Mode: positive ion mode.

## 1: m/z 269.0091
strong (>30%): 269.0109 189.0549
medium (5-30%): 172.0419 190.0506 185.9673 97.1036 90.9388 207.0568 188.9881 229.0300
Ion formula probably C9H10NaO6S+. A better scan would help confirm this. Some main peaks are unassigned, so the spectrum may be mixed. Eluted at 180 s.

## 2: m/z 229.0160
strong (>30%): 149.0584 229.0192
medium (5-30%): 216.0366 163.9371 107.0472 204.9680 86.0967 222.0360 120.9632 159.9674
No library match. No formula scored well. Neutral losses: SO3 to 149.0584. Eluted at 180 s.

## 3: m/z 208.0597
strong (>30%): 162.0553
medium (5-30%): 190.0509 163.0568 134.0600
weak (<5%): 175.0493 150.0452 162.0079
C10H10NO4+; most likely C10H9NO4 as [M+H]+. No structure assigned. A better scan would help confirm this. Eluted at 182 s.
Assigned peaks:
  190.0509 C10H8NO3+
  162.0553 C9H8NO2+
  134.0600 C8H8NO+

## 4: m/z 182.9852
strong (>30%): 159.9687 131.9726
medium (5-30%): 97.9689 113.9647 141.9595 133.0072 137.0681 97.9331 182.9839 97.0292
Likely inorganic or metal-containing ion. Eluted at 182 s.

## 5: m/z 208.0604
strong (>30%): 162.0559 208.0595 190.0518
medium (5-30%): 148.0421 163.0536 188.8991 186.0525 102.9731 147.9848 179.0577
C10H10NO4+; most likely C10H9NO4 as [M+H]+. No structure assigned. A better scan would help confirm this. Eluted at 183 s.
Assigned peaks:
  208.0595 C10H10NO4+ (precursor)
  190.0518 C10H8NO3+
  162.0559 C9H8NO2+

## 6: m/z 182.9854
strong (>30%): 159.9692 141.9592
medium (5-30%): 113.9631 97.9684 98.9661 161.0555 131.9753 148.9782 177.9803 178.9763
Likely inorganic or metal-containing ion. Eluted at 184 s.

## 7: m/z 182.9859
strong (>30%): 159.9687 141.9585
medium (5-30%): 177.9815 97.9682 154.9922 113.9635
Likely inorganic or metal-containing ion. Eluted at 185 s.

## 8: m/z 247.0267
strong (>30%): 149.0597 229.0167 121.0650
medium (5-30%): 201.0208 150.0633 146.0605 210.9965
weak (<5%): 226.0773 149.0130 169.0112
Ion formula probably C9H11O6S+. Another ion of the same compound would help confirm this. Eluted at 185 s.
Assigned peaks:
  229.0167 C9H9O5S+
  201.0208 C8H9O4S+
  149.0597 C9H9O2+
  121.0650 C8H9O+

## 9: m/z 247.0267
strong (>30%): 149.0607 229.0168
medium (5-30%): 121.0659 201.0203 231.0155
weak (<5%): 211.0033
Ion formula probably C9H11O6S+. Another ion of the same compound would help confirm this. Eluted at 186 s.
Assigned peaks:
  229.0168 C9H9O5S+
  149.0607 C9H9O2+
  121.0659 C8H9O+

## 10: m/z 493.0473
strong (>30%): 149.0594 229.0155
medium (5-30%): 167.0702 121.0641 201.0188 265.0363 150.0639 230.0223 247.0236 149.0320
Ion formula probably C18H21O12S2+. Eluted at 186 s.
Assigned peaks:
  167.0702 C9H11O3+
  149.0594 C9H9O2+
  121.0641 C8H9O+

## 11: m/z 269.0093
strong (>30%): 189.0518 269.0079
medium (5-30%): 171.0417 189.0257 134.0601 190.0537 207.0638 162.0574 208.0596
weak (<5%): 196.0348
Likely 3-(3-Hydroxyphenyl)propionic acid sulfate, O=C(O)CCc1cccc(OS(=O)(=O)O)c1 (C9H10O6S, [M+Na]+). Another ion of the same compound would help confirm this. Eluted at 187 s.
Assigned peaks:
  269.0079 C9H10NaO6S+ (precursor)
  189.0518 C9H10NaO3+
  171.0417 C9H8NaO2+

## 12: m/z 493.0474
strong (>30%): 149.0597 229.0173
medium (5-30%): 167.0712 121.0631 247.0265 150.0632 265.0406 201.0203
Ion formula probably C18H21O12S2+. Eluted at 187 s.
Assigned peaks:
  265.0406 C5H13O12+
  229.0173 C9H9O5S+
  167.0712 C9H11O3+
  149.0597 C9H9O2+

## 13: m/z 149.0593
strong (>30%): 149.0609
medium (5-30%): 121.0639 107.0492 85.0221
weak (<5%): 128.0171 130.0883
C9H9O2+; most likely C9H8O2 as [M+H]+. No structure assigned. Eluted at 187 s.
Assigned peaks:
  149.0609 C9H9O2+ (precursor)
  121.0639 C8H9O+
  107.0492 C7H7O+
Possible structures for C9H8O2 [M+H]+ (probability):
  Cc1c(C=O)cc2c(c1C)O2 (19%)
  6-(oxomethylidene)bicyclo[3.2.1]oct-3-en-2-one, O=C=C1CC2CC1C=CC2=O (5%)
  not listed (76%)

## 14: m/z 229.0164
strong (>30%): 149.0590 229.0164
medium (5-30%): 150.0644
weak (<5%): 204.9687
[M+H-H2O]+ of C9H10O6S; a weak lead is 3-(3-Hydroxyphenyl)propionic acid sulfate, O=C(O)CCc1cccc(OS(=O)(=O)O)c1 or something close to it. Another ion of the same compound would help confirm this. Eluted at 188 s.
Assigned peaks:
  229.0164 C9H9O5S+ (precursor)
  149.0590 C9H9O2+

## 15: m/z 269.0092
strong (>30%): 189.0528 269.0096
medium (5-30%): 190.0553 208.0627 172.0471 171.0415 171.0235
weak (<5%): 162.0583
Likely 3-(3-Hydroxyphenyl)propionic acid sulfate, O=C(O)CCc1cccc(OS(=O)(=O)O)c1 (C9H10O6S, [M+Na]+). Another ion of the same compound would help confirm this. Eluted at 188 s.
Assigned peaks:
  269.0096 C9H10NaO6S+ (precursor)
  189.0528 C9H10NaO3+
  171.0415 C9H8NaO2+

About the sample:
Organism or sample type: Mus musculus
Instrument: Bruker impact HD (Q-TOF)
Material: urine
Time: embryonic day 17.5
Title: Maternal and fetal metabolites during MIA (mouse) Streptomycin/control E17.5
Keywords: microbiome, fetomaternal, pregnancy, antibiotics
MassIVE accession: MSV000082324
